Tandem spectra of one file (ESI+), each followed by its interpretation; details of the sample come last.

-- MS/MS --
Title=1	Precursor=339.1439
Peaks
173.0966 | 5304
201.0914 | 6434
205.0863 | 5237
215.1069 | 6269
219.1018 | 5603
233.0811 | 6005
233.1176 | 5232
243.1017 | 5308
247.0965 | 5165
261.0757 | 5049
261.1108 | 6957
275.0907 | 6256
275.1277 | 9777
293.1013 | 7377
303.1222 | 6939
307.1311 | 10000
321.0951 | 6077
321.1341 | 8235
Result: Ion C17H23O7+, likely [M+H]+ of C17H22O7; structure open. Elutes at 691 s.
Peaks: 321.1341: C17H21O6+ loss of H2O | 303.1222: C17H19O5+ loss of 2 H2O | 275.1277: C16H19O4+ loss of CH2O2 + H2O | 261.0757: C14H13O5+ loss of C3H10O2 | 247.0965: C14H15O4+ loss of C3H8O3 | 243.1017: C15H15O3+ loss of C2H8O4 | 233.1176: C14H17O3+ | 233.0811: C13H13O4+ | 219.1018: C13H15O3+ | 215.1069: C14H15O2+ | 205.0863: C12H13O3+ | 201.0914: C13H13O2+ | 173.0966: C12H13O+

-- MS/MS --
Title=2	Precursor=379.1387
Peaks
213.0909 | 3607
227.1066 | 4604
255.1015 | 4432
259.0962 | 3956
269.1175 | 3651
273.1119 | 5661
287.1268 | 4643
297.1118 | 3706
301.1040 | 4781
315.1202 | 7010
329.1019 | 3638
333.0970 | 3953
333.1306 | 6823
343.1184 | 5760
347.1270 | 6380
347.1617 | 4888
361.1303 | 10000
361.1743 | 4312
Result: Ion C19H23O8+, likely [M+H]+ of C19H22O8; structure open. Elutes at 691 s.
Peaks: 343.1184: C19H19O6+ loss of 2 H2O | 333.0970: C17H17O7+ loss of C2H6O | 329.1019: C18H17O6+ loss of CH6O2 | 297.1118: C18H17O4+ loss of CH6O4 | 273.1119: C16H17O4+ | 269.1175: C17H17O3+ | 259.0962: C15H15O4+ | 255.1015: C16H15O3+ | 227.1066: C15H15O2+ | 213.0909: C14H13O2+

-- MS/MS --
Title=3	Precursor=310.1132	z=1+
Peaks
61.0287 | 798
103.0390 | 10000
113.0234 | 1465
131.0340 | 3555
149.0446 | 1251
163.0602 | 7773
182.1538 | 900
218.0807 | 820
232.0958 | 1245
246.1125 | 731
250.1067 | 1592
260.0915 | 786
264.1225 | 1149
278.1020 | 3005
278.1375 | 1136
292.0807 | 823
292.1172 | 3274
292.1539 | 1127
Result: Ion C11H20NO9+, likely [M+NH4]+ of C11H16O9; structure open. Elutes at 692 s.
Peaks: 163.0602: C6H11O5+ | 149.0446: C5H9O5+ | 131.0340: C5H7O4+ | 113.0234: C5H5O3+ | 103.0390: C4H7O3+ | 61.0287: C2H5O2+

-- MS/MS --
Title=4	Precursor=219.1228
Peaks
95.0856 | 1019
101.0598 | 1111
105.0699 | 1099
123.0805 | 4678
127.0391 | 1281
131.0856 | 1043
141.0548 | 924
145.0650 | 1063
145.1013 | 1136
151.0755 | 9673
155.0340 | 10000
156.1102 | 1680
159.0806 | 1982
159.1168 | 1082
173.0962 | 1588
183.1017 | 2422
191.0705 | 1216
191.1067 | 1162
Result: Ion C10H19O5+, likely [M+H]+ of C10H18O5; structure open. Elutes at 700 s.

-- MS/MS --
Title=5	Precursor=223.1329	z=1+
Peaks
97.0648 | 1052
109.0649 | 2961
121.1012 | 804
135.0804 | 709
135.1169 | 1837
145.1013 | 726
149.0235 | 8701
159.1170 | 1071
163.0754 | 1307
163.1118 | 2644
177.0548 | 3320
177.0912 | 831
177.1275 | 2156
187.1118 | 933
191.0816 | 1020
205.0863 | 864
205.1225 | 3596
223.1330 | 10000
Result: Ion C13H19O3+, likely [M+H]+ of C13H18O3; structure open. Elutes at 694 s.
Peaks: 223.1330: precursor | 205.1225: C13H17O2+ loss of H2O | 187.1118: C13H15O+ loss of 2 H2O | 177.1275: C12H17O+ loss of CH2O2 | 177.0912: C11H13O2+ loss of C2H6O | 163.1118: C11H15O+ loss of C2H4O2 | 163.0754: C10H11O2+ loss of C3H8O | 159.1170: C12H15+ loss of CH2O2 + H2O | 145.1013: C11H13+ loss of C2H6O3 | 135.1169: C10H15+ loss of C3H4O3 | 135.0804: C9H11O+ loss of C4H8O2 | 121.1012: C9H13+ | 109.0649: C7H9O+ | 97.0648: C6H9O+

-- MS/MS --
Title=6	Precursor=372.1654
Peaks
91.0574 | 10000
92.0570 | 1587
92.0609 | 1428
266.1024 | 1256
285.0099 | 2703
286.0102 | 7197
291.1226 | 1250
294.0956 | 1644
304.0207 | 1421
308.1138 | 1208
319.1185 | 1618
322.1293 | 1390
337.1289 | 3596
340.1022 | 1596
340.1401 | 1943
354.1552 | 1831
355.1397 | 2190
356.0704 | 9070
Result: Best ion formula, uncertain: C17H26NO8+. This ion alone may not settle the call. Elutes at 704 s.

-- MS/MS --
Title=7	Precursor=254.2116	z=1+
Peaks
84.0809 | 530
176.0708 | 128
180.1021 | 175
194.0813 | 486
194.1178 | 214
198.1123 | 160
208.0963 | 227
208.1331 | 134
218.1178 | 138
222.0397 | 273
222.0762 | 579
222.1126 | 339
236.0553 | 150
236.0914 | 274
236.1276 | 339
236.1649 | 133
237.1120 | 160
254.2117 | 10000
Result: Best ion formula, uncertain: C15H28NO2+. The call may need more than this one scan. Elutes at 702 s.

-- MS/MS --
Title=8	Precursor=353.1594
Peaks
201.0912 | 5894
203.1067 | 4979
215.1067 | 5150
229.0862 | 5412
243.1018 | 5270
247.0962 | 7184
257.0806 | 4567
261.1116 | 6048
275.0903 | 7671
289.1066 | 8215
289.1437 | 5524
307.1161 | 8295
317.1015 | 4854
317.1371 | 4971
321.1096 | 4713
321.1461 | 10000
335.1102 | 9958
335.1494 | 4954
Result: Ion C18H25O7+, likely [M+H]+ of C18H24O7; structure open. Elutes at 698 s.
Peaks: 335.1494: C18H23O6+ loss of H2O | 289.1437: C17H21O4+ loss of CH2O2 + H2O | 289.1066: C16H17O5+ loss of C2H8O2 | 261.1116: C15H17O4+ loss of C3H8O3 | 257.0806: C15H13O4+ loss of C3H12O3 | 247.0962: C14H15O4+ | 243.1018: C15H15O3+ | 215.1067: C14H15O2+ | 203.1067: C13H15O2+ | 201.0912: C13H13O2+

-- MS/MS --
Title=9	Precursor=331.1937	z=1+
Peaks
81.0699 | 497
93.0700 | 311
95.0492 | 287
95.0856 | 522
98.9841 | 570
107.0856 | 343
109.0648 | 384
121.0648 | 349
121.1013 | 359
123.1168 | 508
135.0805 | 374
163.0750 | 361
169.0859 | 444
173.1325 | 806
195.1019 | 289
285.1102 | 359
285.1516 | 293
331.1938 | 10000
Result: Neutral losses: C2H6O to 285.1516. By mass alone: 173.1325 C13H17+, 123.1168 C9H15+, 121.1013 C9H13+, 121.0648 C8H9O+, 109.0648 C7H9O+, 107.0856 C8H11+, 95.0856 C7H11+, 95.0492 C6H7O+, 93.0700 C7H9+, 81.0699 C6H9+. Elutes at 693 s.

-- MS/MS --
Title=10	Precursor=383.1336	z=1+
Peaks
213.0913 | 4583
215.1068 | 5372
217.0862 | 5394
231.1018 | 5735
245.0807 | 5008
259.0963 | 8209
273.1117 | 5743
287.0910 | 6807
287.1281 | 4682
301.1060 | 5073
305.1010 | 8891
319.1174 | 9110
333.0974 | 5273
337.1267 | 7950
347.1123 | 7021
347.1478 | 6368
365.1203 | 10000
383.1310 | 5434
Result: Ion C18H23O9+, likely [M+H]+ of C18H22O9; structure open. Elutes at 698 s.
Peaks: 383.1310: precursor | 347.1123: C18H19O7+ loss of 2 H2O | 333.0974: C17H17O7+ loss of CH6O2 | 319.1174: C17H19O6+ loss of CH2O2 + H2O | 287.1281: C17H19O4+ loss of CH4O5 | 287.0910: C16H15O5+ loss of C2H8O4 | 273.1117: C16H17O4+ | 259.0963: C15H15O4+ | 245.0807: C14H13O4+ | 231.1018: C14H15O3+ | 217.0862: C13H13O3+ | 215.1068: C14H15O2+ | 213.0913: C14H13O2+

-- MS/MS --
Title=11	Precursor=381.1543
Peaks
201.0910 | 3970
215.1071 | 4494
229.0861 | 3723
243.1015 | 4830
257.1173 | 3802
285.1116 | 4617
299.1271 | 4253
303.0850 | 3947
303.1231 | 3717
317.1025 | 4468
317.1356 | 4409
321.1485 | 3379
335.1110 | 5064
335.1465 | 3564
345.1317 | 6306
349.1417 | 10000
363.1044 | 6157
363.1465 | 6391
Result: Ion C19H25O8+, likely [M+H]+ of C19H24O8; structure open. Elutes at 694 s.
Peaks: 317.1025: C17H17O6+ loss of C2H8O2 | 303.1231: C17H19O5+ loss of C2H6O3 | 299.1271: C18H19O4+ loss of CH6O4 | 285.1116: C17H17O4+ loss of C2H8O4 | 257.1173: C16H17O3+ | 243.1015: C15H15O3+ | 229.0861: C14H13O3+ | 215.1071: C14H15O2+ | 201.0910: C13H13O2+

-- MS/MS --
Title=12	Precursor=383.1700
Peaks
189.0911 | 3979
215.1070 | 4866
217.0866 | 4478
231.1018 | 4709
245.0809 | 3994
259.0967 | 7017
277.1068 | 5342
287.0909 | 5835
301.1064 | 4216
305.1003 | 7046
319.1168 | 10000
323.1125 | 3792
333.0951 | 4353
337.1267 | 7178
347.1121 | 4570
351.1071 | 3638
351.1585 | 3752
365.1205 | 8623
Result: Ion C19H27O8+, likely [M+H]+ of C19H26O8; structure open. Elutes at 700 s.

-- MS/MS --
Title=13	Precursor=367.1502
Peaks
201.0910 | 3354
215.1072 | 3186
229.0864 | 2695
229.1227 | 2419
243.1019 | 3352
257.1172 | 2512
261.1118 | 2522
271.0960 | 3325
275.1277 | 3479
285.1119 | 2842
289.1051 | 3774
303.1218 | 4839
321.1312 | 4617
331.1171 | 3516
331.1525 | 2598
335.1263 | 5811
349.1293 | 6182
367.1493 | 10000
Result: Best ion formula, uncertain: C17H23N2O7+. The call may need more than this one scan. Elutes at 704 s.
Peaks: 367.1493: precursor | 275.1277: C16H19O4+ loss of CH4N2O3 | 271.0960: C16H15O4+ loss of CH8N2O3 | 261.1118: C15H17O4+ | 257.1172: C16H17O3+ | 243.1019: C15H15O3+ | 229.1227: C15H17O2+ | 229.0864: C14H13O3+ | 215.1072: C14H15O2+ | 201.0910: C13H13O2+

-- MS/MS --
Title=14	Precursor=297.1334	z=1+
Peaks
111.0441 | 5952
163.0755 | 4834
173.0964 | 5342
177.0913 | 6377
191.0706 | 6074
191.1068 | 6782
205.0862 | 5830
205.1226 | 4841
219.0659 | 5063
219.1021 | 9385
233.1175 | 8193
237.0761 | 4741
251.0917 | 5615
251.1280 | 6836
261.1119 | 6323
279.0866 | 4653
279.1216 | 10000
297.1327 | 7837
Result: Ion C15H21O6+, likely [M+H]+ of C15H20O6; structure open. Elutes at 701 s.
Peaks: 297.1327: precursor | 261.1119: C15H17O4+ loss of 2 H2O | 251.1280: C14H19O4+ loss of CH2O2 | 251.0917: C13H15O5+ loss of C2H6O | 237.0761: C12H13O5+ loss of C3H8O | 233.1175: C14H17O3+ loss of CH2O2 + H2O | 219.1021: C13H15O3+ loss of C2H6O3 | 219.0659: C12H11O4+ loss of C3H10O2 | 205.1226: C13H17O2+ loss of C2H4O4 | 205.0862: C12H13O3+ loss of C3H8O3 | 191.1068: C12H15O2+ | 191.0706: C11H11O3+ | 177.0913: C11H13O2+ | 173.0964: C12H13O+ | 163.0755: C10H11O2+ | 111.0441: C6H7O2+

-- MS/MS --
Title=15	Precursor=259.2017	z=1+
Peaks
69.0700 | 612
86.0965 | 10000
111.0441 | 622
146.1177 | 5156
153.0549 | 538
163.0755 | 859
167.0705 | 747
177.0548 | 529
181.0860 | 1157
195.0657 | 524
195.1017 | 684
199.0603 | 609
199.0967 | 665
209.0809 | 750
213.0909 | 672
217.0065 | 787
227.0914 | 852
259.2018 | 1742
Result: Best ion formula, uncertain: C13H27N2O3+. The call may need more than this one scan. Elutes at 697 s.
Peaks: 259.2018: precursor | 146.1177: C7H16NO2+ | 111.0441: C6H7O2+ | 86.0965: C5H12N+ | 69.0700: C5H9+
Candidates for C13H26N2O3 [M+H]+, with the chance of each: 7-(6-aminohexylamino)-7-oxoheptanoic acid, NCCCCCCNC(=O)CCCCCC(=O)O, p=0.19 | something else, p=0.81

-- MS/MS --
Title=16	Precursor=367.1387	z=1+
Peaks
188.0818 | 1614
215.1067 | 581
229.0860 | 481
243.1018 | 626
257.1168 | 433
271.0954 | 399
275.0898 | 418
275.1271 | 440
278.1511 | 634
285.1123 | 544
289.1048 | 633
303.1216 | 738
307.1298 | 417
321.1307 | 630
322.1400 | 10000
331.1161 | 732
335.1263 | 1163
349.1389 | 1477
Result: Ion C18H23O8+, likely [M+H]+ of C18H22O8; structure open. Elutes at 693 s.

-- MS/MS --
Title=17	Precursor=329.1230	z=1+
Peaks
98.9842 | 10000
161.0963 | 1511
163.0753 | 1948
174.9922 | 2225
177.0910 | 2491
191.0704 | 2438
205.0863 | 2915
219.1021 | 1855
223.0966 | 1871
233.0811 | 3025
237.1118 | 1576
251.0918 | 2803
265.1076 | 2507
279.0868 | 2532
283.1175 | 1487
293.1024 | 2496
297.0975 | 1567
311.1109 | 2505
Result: Ion C15H21O8+, likely [M+H]+ of C15H20O8; structure open. Elutes at 698 s.
Peaks: 297.0975: C14H17O7+ loss of CH4O | 293.1024: C15H17O6+ loss of 2 H2O | 283.1175: C14H19O6+ loss of CH2O2 | 279.0868: C14H15O6+ loss of CH6O2 | 265.1076: C14H17O5+ loss of CH2O2 + H2O | 251.0918: C13H15O5+ loss of C2H6O3 | 237.1118: C13H17O4+ loss of C2H4O4 | 233.0811: C13H13O4+ loss of C2H8O4 | 223.0966: C12H15O4+ | 219.1021: C13H15O3+ | 205.0863: C12H13O3+ | 191.0704: C11H11O3+ | 177.0910: C11H13O2+ | 163.0753: C10H11O2+ | 161.0963: C11H13O+

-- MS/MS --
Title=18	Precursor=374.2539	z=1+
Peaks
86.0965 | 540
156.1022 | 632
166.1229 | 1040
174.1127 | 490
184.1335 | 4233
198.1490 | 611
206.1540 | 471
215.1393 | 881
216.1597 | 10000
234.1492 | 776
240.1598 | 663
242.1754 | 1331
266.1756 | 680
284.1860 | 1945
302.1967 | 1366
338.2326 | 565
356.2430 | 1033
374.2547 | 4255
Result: Ion C19H36NO6+, likely [M+H]+ of C19H35NO6; structure open. Elutes at 703 s.
Peaks: 374.2547: precursor | 356.2430: C19H34NO5+ loss of H2O | 338.2326: C19H32NO4+ loss of 2 H2O | 302.1967: C15H28NO5+ loss of C4H8O | 284.1860: C15H26NO4+ loss of C4H10O2 | 242.1754: C13H24NO3+ | 240.1598: C13H22NO3+ | 216.1597: C11H22NO3+ | 198.1490: C11H20NO2+ | 184.1335: C10H18NO2+ | 174.1127: C8H16NO3+ | 166.1229: C10H16NO+ | 156.1022: C8H14NO2+ | 86.0965: C5H12N+

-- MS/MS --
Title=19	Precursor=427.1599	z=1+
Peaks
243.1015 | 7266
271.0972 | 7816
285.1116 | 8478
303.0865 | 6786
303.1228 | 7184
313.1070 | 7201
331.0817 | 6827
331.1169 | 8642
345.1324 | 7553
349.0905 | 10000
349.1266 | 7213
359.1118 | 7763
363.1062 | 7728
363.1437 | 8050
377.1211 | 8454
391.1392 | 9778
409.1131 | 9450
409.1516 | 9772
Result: Ion C20H27O10+, likely [M+H]+ of C20H26O10; structure open. Elutes at 699 s.

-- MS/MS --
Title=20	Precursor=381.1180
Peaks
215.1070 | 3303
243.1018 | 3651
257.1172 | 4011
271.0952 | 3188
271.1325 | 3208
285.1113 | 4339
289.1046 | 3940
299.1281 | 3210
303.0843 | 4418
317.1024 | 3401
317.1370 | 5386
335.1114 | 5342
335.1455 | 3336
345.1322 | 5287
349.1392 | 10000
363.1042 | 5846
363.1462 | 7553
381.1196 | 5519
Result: Best ion formula, uncertain: C18H21O9+. Elutes at 696 s.

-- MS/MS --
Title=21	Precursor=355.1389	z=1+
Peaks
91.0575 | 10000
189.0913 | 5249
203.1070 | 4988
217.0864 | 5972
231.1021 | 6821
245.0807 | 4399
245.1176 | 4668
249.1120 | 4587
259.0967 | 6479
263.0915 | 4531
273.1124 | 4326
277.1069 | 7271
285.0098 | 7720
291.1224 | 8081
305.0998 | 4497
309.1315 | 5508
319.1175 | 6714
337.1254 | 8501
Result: Ion C17H23O8+, likely [M+H]+ of C17H22O8; structure open. Elutes at 704 s.
Peaks: 319.1175: C17H19O6+ loss of 2 H2O | 291.1224: C16H19O5+ loss of CH2O2 + H2O | 277.1069: C15H17O5+ loss of C2H6O3 | 273.1124: C16H17O4+ loss of CH6O4 | 263.0915: C14H15O5+ loss of C3H8O3 | 259.0967: C15H15O4+ loss of C2H8O4 | 249.1120: C14H17O4+ | 245.1176: C15H17O3+ | 245.0807: C14H13O4+ | 231.1021: C14H15O3+ | 217.0864: C13H13O3+ | 203.1070: C13H15O2+ | 189.0913: C12H13O2+

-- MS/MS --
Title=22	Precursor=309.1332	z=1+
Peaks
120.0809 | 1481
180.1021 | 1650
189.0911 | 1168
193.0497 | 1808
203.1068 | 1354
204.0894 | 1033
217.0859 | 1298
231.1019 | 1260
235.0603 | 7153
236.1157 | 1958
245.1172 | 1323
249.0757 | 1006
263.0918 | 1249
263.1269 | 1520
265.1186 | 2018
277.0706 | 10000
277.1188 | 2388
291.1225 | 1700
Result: Neutral losses: H2O to 291.1225, CH2O2 to 263.1269, C2H6O to 263.0918, CH2O2 + H2O to 245.1172. By mass alone: 120.0809 C8H10N+. Elutes at 698 s.

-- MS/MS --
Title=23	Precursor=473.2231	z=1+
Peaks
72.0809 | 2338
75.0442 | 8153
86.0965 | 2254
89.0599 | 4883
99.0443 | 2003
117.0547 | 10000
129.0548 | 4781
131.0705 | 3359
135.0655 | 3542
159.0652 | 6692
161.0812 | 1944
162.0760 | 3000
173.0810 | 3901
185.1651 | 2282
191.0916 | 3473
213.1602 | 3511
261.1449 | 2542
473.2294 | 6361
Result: By mass alone: 173.0810 C8H13O4+, 162.0760 C6H12NO4+, 161.0812 C7H13O4+, 159.0652 C7H11O4+, 135.0655 C5H11O4+, 131.0705 C6H11O3+, 129.0548 C6H9O3+, 117.0547 C5H9O3+, 99.0443 C5H7O2+, 89.0599 C4H9O2+, 86.0965 C5H12N+, 75.0442 C3H7O2+, 72.0809 C4H10N+. Elutes at 701 s.

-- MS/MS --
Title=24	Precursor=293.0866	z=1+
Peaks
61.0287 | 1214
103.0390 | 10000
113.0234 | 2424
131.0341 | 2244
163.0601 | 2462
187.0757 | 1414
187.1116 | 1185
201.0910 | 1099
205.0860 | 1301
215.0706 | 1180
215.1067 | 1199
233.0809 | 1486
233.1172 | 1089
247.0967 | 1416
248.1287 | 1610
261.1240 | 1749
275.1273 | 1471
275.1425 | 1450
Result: Best ion formula, uncertain: C11H17O9+. Elutes at 692 s.

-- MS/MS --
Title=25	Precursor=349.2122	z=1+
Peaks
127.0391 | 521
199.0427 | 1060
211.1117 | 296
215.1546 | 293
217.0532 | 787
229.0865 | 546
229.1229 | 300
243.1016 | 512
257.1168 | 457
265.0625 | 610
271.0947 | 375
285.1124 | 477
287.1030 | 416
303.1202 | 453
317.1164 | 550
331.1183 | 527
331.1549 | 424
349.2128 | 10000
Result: Best ion formula, uncertain: C19H29N2O4+. The call may need more than this one scan. Elutes at 703 s.

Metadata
Source given for the study: environmental samples
This injection: method: laboratory 24; extract: PPL solid-phase extraction; material: algae extract 45% in marine DOM
Project: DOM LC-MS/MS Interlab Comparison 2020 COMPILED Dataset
